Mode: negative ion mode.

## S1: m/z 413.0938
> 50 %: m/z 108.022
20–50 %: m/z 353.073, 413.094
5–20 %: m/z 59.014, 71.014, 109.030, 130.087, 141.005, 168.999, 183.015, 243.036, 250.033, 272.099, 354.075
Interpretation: Precursor loses C2H4O2 to 353.073. Low-mass fragments fit 130.087 C6H12NO2-, 71.014 C3H3O2-, 59.014 C2H3O2-. No formula scored well. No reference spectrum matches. Collision energy 27.5.

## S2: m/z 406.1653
> 50 %: m/z 128.035 [C5H6NO3-], 143.046 [C5H7N2O3-], 254.078 [C10H12N3O5- (C6H16O2S lost)], 272.089 [C10H14N3O6- (C6H14OS lost)], 406.165 [C16H28N3O7S- (precursor)]
20–50 %: m/z 59.014 [C2H3O2-], 74.025 [C2H4NO2-], 99.056 [C4H7N2O-], 179.046 [C8H7N2O3-], 210.088 [C9H12N3O3- (C7H16O4S lost)]
5–20 %: m/z 58.030 [C2H4NO-], 86.025 [C3H4NO2-], 133.069 [C6H13OS-], 146.046 [C5H8NO4-]
Interpretation: [M-H]- of C16H29N3O7S; a weak lead is CCCCCC(O)SCC(NC(=O)CCC(N)C(=O)O)C(=O)NCC(=O)O or something close to it. Class: Carboxylic acids and derivatives. Estimated probability 0.52. Collision energy 27.5.

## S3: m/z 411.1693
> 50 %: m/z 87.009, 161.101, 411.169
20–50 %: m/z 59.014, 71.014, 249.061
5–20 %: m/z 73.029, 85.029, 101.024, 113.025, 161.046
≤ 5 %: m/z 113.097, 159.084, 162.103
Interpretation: Ranked ion formulas (unconfirmed): C17H31O9S- 0.90. If C17H31O9S-: fragments: 249.061 C9H13O8-, 161.101 C8H17OS-, 161.046 C6H9O5-, 113.025 C5H5O3-, 101.024 C4H5O3-, 87.009 C3H3O3-, 85.029 C4H5O2-, 73.029 C3H5O2-, 71.014 C3H3O2-, 59.014 C2H3O2-. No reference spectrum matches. Collision energy 27.5.

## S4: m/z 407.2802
> 50 %: m/z 239.202 [C15H27O2- (C9H12O3 lost)]
20–50 %: m/z 407.279 [C24H39O5- (precursor)]
5–20 %: m/z 78.959, 110.985, 115.040 [C5H7O3-], 167.011, 211.134 [C12H19O3- (C12H20O2 lost)], 240.206, 289.180, 307.192 [C18H27O4- (C6H12O lost)]
≤ 5 %: m/z 61.988, 209.119, 309.206, 345.247
Interpretation: Ion C24H39O5-, likely [M-H]- of C24H40O5; structure open. Estimated probability 0.76. Collision energy 27.5.
Structure candidates for C24H40O5 [M-H]-, most likely first: Butaprost, CCCC1(C(O)CC=CC2C(O)CC(=O)C2CCCCCCC(=O)OC)CCC1 (0.07); 4-hexanoyl-2,6-dihexyl-2-hydroxycyclohexane-1,3,5-trione, CCCCCCC1C(=O)C(C(=O)CCCCC)C(=O)C(O)(CCCCCC)C1=O (0.06); other (0.87)

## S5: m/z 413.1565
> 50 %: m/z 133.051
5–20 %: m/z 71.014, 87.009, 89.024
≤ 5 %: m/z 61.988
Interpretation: Low-mass fragments fit 133.051 C5H9O4-, 89.024 C3H5O3-, 87.009 C3H3O3-, 71.014 C3H3O2-. No formula scored well. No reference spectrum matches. Collision energy 27.5.

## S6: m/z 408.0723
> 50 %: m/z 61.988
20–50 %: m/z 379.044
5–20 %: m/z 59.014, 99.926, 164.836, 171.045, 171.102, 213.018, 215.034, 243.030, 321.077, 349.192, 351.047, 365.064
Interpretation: Low-mass fragments fit 59.014 C2H3O2-. Ranked ion formulas (unconfirmed): C13H18N3O10S- 0.11. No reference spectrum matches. Collision energy 27.5.

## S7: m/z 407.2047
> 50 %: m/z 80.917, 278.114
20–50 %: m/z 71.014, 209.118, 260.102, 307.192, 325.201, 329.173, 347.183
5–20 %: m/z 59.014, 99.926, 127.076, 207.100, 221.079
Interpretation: Precursor loses C2H4O2 to 347.183. Low-mass fragments fit 127.076 C7H11O2-, 71.014 C3H3O2-, 59.014 C2H3O2-. No formula scored well. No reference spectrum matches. Collision energy 27.5.

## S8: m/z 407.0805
> 50 %: m/z 312.100 [C18H16O5-•], 327.124 [C19H19O5- (SO3 lost)]
20–50 %: m/z 269.082 [C16H13O4- (C3H6O4S lost)], 297.077 [C17H13O5- (C2H6O3S lost)], 407.081 [C19H19O8S- (precursor)]
5–20 %: m/z 61.988, 79.957, 96.960 [HO4S-], 313.104, 328.127
≤ 5 %: m/z 298.080
Interpretation: Ion C19H19O8S-, likely [M-H]- of C19H20O8S; structure open. Estimated probability 0.86. Collision energy 27.5.

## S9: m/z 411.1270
> 50 %: m/z 100.004 [C3H2NO3-], 118.051 [C4H8NO3- (*NC(C(=O)O)C(C)O)]
20–50 %: m/z 72.009 [C2H2NO2-], 74.025 [C2H4NO2- glycinate], 144.030 [C5H6NO4- (*C(=O)NC(C(=O)O)C(C)O)]
5–20 %: m/z 59.014 [C2H3O2- acetate or sugar cross-ring ion], 61.988, 71.014 [C3H3O2-], 161.045 [C6H9O5-], 279.145
≤ 5 %: m/z 85.030 [C4H5O2-], 101.024 [C4H5O3- (*C(C(=O)O)C(C)O)], 133.051, 160.027
Interpretation: [M-H]- of C15H20N6O8, probably N6-Threonylcarbamoyladenosine, CC(O)C(NC(=O)Nc1ncnc2c1ncn2C1OC(CO)C(O)C1O)C(=O)O. Estimated probability 0.84. Collision energy 27.5.
Structure candidates for C15H20N6O8 [M-H]-, most likely first: N6-Threonylcarbamoyladenosine, CC(O)C(NC(=O)Nc1ncnc2c1ncn2C1OC(CO)C(O)C1O)C(=O)O (0.84); other (0.16)

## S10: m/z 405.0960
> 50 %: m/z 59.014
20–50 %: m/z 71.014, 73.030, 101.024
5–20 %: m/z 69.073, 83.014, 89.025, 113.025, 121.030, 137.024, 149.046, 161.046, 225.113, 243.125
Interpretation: Low-mass fragments fit 161.046 C6H9O5-, 149.046 C5H9O5-, 113.025 C5H5O3-, 101.024 C4H5O3-, 89.025 C3H5O3-, 83.014 C4H3O2-, 73.030 C3H5O2-, 71.014 C3H3O2-, 59.014 C2H3O2-. Possible markers: 113.025 (hexuronic acid or hexose fragment). No formula scored well. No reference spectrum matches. Collision energy 27.5.

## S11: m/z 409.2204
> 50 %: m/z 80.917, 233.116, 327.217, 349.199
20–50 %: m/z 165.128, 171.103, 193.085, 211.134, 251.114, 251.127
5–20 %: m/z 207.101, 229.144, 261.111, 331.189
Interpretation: Precursor loses C2H4O2 to 349.199. Low-mass fragments fit 171.103 C9H15O3-, 165.128 C11H17O-. No formula scored well. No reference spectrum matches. Collision energy 27.5.

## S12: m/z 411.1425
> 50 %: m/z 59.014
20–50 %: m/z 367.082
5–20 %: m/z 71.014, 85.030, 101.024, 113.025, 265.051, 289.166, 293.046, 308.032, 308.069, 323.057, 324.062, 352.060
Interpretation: Low-mass fragments fit 113.025 C5H5O3-, 101.024 C4H5O3-, 85.030 C4H5O2-, 71.014 C3H3O2-, 59.014 C2H3O2-. No formula scored well. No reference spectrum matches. Collision energy 27.5.

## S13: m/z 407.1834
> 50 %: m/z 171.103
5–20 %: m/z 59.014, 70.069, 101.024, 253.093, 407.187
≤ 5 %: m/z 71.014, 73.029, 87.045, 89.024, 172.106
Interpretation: Ranked ion formulas (unconfirmed): C18H32O8P- 0.63. If right, neutral C18H33O8P, [M-H]-. If C18H32O8P-: main product ions: 171.103 C9H15O3-, 101.024 C4H5O3-, 89.024 C3H5O3-, 73.029 C3H5O2-, 59.014 C2H3O2-. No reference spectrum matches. Collision energy 27.5.

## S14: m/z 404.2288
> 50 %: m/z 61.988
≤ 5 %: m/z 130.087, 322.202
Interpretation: Ranked ion formulas (unconfirmed): C19H34NO8- 0.86. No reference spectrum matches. Collision energy 27.5.

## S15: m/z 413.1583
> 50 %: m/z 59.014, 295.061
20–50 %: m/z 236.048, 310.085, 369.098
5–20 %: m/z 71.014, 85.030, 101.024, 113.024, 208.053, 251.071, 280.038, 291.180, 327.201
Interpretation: Low-mass fragments fit 113.024 C5H5O3-, 101.024 C4H5O3-, 85.030 C4H5O2-, 71.014 C3H3O2-, 59.014 C2H3O2-. No formula scored well. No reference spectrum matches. Collision energy 27.5.

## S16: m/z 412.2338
> 50 %: m/z 209.118 [C12H17O3-]
20–50 %: m/z 307.192 [C18H27O4- (C3H7NO3 lost)], 325.202 [C18H29O5- (C3H5NO2 lost)], 412.234 [C21H34NO7- (precursor)]
5–20 %: m/z 83.050 [C5H7O-], 127.076 [C7H11O2-], 163.113 [C11H15O-], 185.118 [C10H17O3-], 197.119 [C11H17O3-], 227.129 [C12H19O4- (C9H15NO3 lost)]
≤ 5 %: m/z 61.988, 165.128 [C11H17O-], 210.122, 326.205
Interpretation: Tentative composition C21H34NO7-. Estimated probability 0.82. Collision energy 27.5.

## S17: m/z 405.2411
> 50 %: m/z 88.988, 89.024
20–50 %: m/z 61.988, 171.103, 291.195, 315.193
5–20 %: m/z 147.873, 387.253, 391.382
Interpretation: Low-mass fragments fit 171.103 C9H15O3-, 89.024 C3H5O3-. Possible markers: 89.024 (lactate). No formula scored well. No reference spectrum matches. Collision energy 27.5.

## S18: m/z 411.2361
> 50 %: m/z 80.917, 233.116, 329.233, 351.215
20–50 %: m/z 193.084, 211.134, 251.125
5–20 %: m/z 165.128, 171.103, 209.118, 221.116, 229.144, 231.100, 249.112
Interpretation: Precursor loses C2H4O2 to 351.215. Low-mass fragments fit 171.103 C9H15O3-, 165.128 C11H17O-. No formula scored well. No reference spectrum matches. Collision energy 27.5.

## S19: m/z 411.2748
> 50 %: m/z 59.014 [C2H3O2-]
Interpretation: Ion C23H39O6-, likely [M-H]- of C23H40O6; structure open. Estimated probability 0.81. Collision energy 27.5.

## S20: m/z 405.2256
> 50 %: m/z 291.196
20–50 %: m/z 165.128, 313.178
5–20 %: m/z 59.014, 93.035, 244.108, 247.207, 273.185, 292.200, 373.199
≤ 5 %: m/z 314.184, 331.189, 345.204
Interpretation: Precursor loses CH4O to 373.199. Low-mass fragments fit 165.128 C11H17O-, 93.035 C6H5O-, 59.014 C2H3O2-. No formula scored well. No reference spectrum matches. Collision energy 27.5.

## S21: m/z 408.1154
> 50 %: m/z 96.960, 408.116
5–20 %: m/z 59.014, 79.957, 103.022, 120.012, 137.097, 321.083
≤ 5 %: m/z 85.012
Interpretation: Ranked ion formulas (unconfirmed): C16H26NO7S2- 0.86. If right, neutral C16H27NO7S2, [M-H]-. If C16H26NO7S2-: peaks explained: 321.083 C13H21O5S2-, 137.097 C9H13O-, 120.012 C3H6NO2S-, 103.022 C4H7OS-, 96.960 HO4S-, 85.012 C4H5S-, 59.014 C2H3O2-. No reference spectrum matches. Collision energy 27.5.

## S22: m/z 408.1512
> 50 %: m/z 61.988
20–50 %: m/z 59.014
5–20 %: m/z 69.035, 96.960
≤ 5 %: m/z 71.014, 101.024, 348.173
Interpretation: Low-mass fragments fit 69.035 C4H5O-, 59.014 C2H3O2-. No formula scored well. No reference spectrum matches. Collision energy 27.5.

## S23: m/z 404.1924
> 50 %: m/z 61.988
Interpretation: Tentative composition C18H30NO9-. Estimated probability 0.62. Collision energy 27.5.

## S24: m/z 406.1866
> 50 %: m/z 88.040 [C3H6NO2-], 406.187 [C21H28NO7- (precursor)]
20–50 %: m/z 61.988, 115.004 [C4H3O4-], 136.077 [C8H10NO-], 163.076 [C10H11O2-], 275.153 [C16H21NO3-•], 371.161
5–20 %: m/z 71.014 [C3H3O2-], 132.030 [C4H6NO4-], 190.051 [C10H8NO3-], 222.077 [C11H12NO4- (C10H16O3 lost)], 291.160 [C17H23O4- (C4H5NO3 lost)], 362.197 [C20H28NO5- (CO2 lost)]
Interpretation: Tentative composition C21H28NO7-. Estimated probability 0.57. Collision energy 27.5.

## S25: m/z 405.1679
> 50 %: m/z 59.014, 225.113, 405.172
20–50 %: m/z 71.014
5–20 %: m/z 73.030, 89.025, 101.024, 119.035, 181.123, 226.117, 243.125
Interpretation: Low-mass fragments fit 119.035 C4H7O4-, 101.024 C4H5O3-, 89.025 C3H5O3-, 73.030 C3H5O2-, 71.014 C3H3O2-, 59.014 C2H3O2-. Possible markers: 89.025 (lactate). Ranked ion formulas (unconfirmed): C20H25N2O7- 0.20. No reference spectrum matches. Collision energy 27.5.

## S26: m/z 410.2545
> 50 %: m/z 61.988, 116.929, 312.226, 350.173 [C19H26O6-•]
20–50 %: m/z 75.009 [C2H3O3-], 99.926, 171.103 [C9H15O3-], 294.214, 311.222 [C18H31O4- (C4H5NO2 lost)]
5–20 %: m/z 59.014 [C2H3O2-], 100.934, 115.921, 310.106, 341.077
Interpretation: Tentative composition C22H36NO6-. Estimated probability 0.81. Collision energy 27.5.

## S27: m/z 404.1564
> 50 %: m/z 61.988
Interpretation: Tentative composition C17H26NO10-. Estimated probability 0.81. Collision energy 27.5.

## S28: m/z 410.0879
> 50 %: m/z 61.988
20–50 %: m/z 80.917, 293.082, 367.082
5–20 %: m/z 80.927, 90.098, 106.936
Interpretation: Precursor loses HNCO to 367.082. Ranked ion formulas (unconfirmed): C21H16NO8- 0.66; C13H20N3O10S- 0.09. If C21H16NO8-: peaks explained: 367.082 C20H15O7-, 293.082 C18H13O4-. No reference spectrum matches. Collision energy 27.5.

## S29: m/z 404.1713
> 50 %: m/z 59.014 [C2H3O2-], 361.166 [C20H25O6- (HNCO lost)]
20–50 %: m/z 57.035 [C3H5O-], 61.988, 165.055 [C9H9O3-]
5–20 %: m/z 71.014 [C3H3O2-], 85.029 [C4H5O2-], 89.024 [C3H5O3-], 101.024 [C4H5O3-], 121.030 [C7H5O2-], 122.037 [C7H6O2-•], 346.141, 357.134 [C20H21O6- (CH5NO lost)], 362.168
Interpretation: Tentative composition C21H26NO7-. Estimated probability 0.88. Collision energy 27.5.

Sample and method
Study organism: Rostellularia procumbens
Mass spectrometer: Q Exactive
Data set: Reference metabolome of Rostellularia procumbens, several tissues, redundant spectra removed
